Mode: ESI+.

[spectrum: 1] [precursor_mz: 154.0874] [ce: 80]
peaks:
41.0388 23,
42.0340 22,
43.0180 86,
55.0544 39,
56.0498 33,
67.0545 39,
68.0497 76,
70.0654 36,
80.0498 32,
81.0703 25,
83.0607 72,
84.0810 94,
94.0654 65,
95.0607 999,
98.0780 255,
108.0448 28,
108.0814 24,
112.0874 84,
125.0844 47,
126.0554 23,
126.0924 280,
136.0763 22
Ion C8H12NO2+, likely [M+H]+ of C8H11NO2; structure open. Some main peaks are unassigned, so the spectrum may be mixed.

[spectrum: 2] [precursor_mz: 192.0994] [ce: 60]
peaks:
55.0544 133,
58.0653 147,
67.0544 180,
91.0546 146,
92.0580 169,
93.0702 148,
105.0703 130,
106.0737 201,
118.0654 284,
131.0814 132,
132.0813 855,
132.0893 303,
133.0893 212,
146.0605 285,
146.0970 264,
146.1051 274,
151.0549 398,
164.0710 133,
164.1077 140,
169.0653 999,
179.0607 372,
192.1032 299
Low-mass fragments fit 146.0605 C9H8NO+, 118.0654 C8H8N+, 93.0702 C7H9+, 67.0544 C5H7+, 58.0653 C3H8N+, 55.0544 C4H7+.

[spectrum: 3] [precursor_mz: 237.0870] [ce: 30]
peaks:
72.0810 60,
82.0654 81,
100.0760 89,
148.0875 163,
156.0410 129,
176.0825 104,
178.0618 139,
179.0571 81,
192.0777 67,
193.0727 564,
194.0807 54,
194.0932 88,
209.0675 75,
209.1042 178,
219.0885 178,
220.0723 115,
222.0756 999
Best ion formula, uncertain: C11H13N2O4+. A better scan would help confirm this.

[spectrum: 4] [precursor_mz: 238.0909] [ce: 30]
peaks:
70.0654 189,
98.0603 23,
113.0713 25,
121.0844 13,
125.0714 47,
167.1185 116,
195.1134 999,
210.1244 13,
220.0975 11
Best ion formula, uncertain: C11H13N2O4+. The selected precursor is its M+1 isotope peak.

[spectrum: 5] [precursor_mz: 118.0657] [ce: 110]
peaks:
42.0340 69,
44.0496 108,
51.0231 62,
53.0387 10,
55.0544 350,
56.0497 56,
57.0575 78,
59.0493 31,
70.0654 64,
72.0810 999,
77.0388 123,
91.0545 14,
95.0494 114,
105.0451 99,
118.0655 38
Best ion formula, uncertain: C8H8N+. This spectrum alone may not be enough to confirm it. Some main peaks are unassigned, so the spectrum may be mixed.

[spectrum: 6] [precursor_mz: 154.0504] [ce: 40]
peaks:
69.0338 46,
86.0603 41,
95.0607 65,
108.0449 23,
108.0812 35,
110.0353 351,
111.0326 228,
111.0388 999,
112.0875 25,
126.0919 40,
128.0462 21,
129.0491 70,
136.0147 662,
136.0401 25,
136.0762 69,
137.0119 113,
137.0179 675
Low-mass fragments fit 110.0353 C4H4N3O+.

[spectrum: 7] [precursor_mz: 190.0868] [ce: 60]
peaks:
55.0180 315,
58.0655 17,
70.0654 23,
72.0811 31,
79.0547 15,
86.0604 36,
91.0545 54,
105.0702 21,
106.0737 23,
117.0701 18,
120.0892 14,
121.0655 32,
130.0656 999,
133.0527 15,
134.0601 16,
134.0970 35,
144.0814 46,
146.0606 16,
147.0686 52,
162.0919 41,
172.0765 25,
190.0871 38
Tentatively Indole-3-propionic acid, O=C(O)CCc1c[nH]c2ccccc12 (C11H11NO2, [M+H]+). Class: Indoles and derivatives. (p = 0.55).
Peak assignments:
  55.0180 = C3H3O+ (loss of C8H9NO)
  91.0545 = C7H7+ (loss of C4H5NO2)
  130.0656 = C9H8N+ (loss of C2H4O2)
  144.0814 = C10H10N+ (loss of CH2O2)
  162.0919 = C10H12NO+ (loss of CO)
  190.0871 = precursor
Structure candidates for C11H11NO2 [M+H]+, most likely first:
  Indole-3-propionic acid, O=C(O)CCc1c[nH]c2ccccc12 (0.55)
  other (0.45)

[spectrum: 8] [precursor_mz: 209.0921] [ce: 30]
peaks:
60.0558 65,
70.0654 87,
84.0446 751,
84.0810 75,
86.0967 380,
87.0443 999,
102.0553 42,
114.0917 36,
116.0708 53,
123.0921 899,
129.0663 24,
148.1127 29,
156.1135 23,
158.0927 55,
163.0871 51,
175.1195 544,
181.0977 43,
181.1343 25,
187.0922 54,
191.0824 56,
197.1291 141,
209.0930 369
Ion C10H13N2O3+, likely [M+H]+ of C10H12N2O3; structure open. A better scan would help confirm this. (p = 0.72).
Peak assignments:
  70.0654 = C4H8N+ (loss of C6H5NO3)
  84.0446 = C4H6NO+ (loss of C6H7NO2)
  84.0810 = C5H10N+ (loss of C5H3NO3)
  87.0443 = C4H7O2+ (loss of C6H6N2O)
  102.0553 = C4H8NO2+ (loss of C6H5NO)
  116.0708 = C5H10NO2+ (loss of C5H3NO)
  123.0921 = C7H11N2+ (loss of C3H2O3)
  163.0871 = C9H11N2O+ (loss of CH2O2)
  181.0977 = C9H13N2O2+ (loss of CO)
  191.0824 = C10H11N2O2+ (loss of H2O)
  209.0930 = precursor

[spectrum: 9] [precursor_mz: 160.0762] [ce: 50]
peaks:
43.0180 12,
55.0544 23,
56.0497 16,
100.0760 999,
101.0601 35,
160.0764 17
The ion is C10H10NO+.

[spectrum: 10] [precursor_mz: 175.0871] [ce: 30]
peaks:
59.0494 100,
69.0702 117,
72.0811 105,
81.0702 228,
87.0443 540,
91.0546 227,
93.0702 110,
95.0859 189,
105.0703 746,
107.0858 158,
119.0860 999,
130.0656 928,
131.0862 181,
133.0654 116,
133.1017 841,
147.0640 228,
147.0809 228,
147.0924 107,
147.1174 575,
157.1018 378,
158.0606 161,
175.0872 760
Best ion formula, uncertain: C10H11N2O+. (p = 0.81).
Peak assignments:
  59.0494 = C3H7O+ (loss of C7H4N2)
  81.0702 = C6H9+ (loss of C4H2N2O)
  91.0546 = C7H7+ (loss of C3H4N2O)
  93.0702 = C7H9+ (loss of C3H2N2O)
  105.0703 = C8H9+ (loss of C2H2N2O)
  107.0858 = C8H11+ (loss of C2N2O)
  119.0860 = C9H11+ (loss of CN2O)
  130.0656 = C9H8N+ (loss of CH3NO)
  133.0654 = C9H9O+ (loss of CH2N2)
  147.0924 = C9H11N2+ (loss of CO)
  158.0606 = C10H8NO+ (loss of NH3)
  175.0872 = precursor

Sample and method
Acquired on: Thermo Orbitrap Exploris 480
Study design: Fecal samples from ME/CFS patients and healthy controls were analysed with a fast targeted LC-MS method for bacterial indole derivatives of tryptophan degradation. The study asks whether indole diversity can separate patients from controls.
Sample: extract: 50% methanol, C18 solid phase extraction; material: feces; clinical group: ME/CFS patient; chromatography: Reversed phase; CORTECS UPLC T3 (50 x 2.1mm, 1.6um); sample source: Fecal sample
Study: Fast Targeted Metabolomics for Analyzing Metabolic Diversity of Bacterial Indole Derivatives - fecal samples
